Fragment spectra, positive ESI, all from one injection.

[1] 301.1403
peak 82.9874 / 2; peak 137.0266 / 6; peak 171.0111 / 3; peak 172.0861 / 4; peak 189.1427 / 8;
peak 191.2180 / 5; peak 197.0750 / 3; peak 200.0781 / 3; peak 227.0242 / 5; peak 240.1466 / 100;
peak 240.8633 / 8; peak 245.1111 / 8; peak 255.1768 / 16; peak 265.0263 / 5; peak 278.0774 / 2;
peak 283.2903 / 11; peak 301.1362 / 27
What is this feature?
Ion formula probably C16H22NaO4+. A better scan would help confirm this. It comes off at 14.1 min.

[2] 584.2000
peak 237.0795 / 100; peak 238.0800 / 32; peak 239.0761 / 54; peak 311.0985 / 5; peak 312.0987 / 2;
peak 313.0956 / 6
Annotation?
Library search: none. Ranked ion formulas (unconfirmed): C30H31N3NaO8+, score 0.16. It comes off at 14.2 min.

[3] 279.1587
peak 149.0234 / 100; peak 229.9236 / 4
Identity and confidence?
C16H23O4+; most likely C16H22O4 as [M+H]+. No structure assigned. Likely class: Benzene and substituted derivatives. (p = 0.77). It comes off at 14.2 min.
Peaks: 149.0234 C8H5O3+
Chance of each structure for C16H22O4 [M+H]+: Dibutyl phthalate, CCCCOC(=O)c1ccccc1C(=O)OCCCC (27%); Octyl hydrogen phthalate, CCCCCCCCOC(=O)c1ccccc1C(=O)O (7%); Diisobutyl phthalate, CC(C)COC(=O)c1ccccc1C(=O)OCC(C)C (7%); other (59%)

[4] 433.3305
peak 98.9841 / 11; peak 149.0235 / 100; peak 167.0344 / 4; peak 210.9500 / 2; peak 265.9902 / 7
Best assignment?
C27H45O4+; most likely C27H44O4 as [M+H]+. No structure assigned. Likely class: Benzene and substituted derivatives. (p = 0.77). It comes off at 14.1 min.
Peaks: 149.0235 C8H5O3+; 167.0344 C8H7O4+
Chance of each structure for C27H44O4 [M+H]+: 2-O-decyl 1-O-nonyl benzene-1,2-dicarboxylate, CCCCCCCCCCOC(=O)c1ccccc1C(=O)OCCCCCCCCC (10%); other (90%)

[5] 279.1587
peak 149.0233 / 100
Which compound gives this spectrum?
C16H23O4+; most likely C16H22O4 as [M+H]+. No structure assigned. Likely class: Benzene and substituted derivatives. (p = 0.92). It comes off at 14.1 min.
Peaks: 149.0233 C8H5O3+
Chance of each structure for C16H22O4 [M+H]+: Dibutyl phthalate, CCCCOC(=O)c1ccccc1C(=O)OCCCC (30%); Diisobutyl phthalate, CC(C)COC(=O)c1ccccc1C(=O)OCC(C)C (8%); MEHP, CCCCC(CC)COC(=O)c1ccccc1C(=O)O (5%); Octyl hydrogen phthalate, CCCCCCCCOC(=O)c1ccccc1C(=O)O (5%); other (52%)

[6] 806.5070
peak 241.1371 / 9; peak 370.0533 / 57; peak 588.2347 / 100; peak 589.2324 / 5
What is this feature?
Ion formula probably C48H69N3NaO6+. A better scan would help confirm this. Much of the strong signal is not assigned to this ion. It comes off at 14.1 min.

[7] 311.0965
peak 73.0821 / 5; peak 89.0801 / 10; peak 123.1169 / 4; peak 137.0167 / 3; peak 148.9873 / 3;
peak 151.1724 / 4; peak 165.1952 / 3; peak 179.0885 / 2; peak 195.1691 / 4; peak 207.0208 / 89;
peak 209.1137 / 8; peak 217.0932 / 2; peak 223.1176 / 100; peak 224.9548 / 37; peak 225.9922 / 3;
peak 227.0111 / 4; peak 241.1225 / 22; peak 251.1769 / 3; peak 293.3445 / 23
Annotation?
Likely siloxane background ion. A better scan would help confirm this. (p = 0.93). It comes off at 14.3 min.

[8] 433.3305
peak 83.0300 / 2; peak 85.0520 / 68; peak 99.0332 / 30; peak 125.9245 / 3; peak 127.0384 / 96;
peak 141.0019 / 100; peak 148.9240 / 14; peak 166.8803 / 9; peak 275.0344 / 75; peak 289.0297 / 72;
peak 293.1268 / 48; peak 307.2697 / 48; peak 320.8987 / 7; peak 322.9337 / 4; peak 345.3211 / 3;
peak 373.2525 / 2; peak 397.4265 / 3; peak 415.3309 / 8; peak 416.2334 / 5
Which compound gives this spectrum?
Ion formula probably C27H45O4+. A better scan would help confirm this. Much of the strong signal is not assigned to this ion. It comes off at 14.1 min.

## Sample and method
Species: Homo sapiens
Mass spectrometer: LTQ Velos ETD
Study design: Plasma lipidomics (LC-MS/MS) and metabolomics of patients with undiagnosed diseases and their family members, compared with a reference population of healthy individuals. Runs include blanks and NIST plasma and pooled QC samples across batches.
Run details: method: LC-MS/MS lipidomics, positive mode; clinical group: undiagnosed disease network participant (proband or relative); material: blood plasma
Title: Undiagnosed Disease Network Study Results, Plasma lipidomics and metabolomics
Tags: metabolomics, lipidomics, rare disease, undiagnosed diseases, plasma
